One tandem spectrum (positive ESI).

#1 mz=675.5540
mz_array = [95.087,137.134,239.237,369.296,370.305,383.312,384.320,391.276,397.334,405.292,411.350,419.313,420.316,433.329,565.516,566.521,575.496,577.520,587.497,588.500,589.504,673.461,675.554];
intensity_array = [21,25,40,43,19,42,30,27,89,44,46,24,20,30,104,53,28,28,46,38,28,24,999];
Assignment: Best ion formula, uncertain: C40H76NaO6+. This scan alone may not settle the call. Elutes at 11.0 min.

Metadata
Source given for the study: food metagenome
Instrument: maXis
Run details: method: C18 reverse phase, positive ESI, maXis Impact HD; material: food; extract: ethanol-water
Data set: GFOP - Food - Plate1-26;28
Keywords: Food, Global FoodOmics, GFOP, Beverage
Accession: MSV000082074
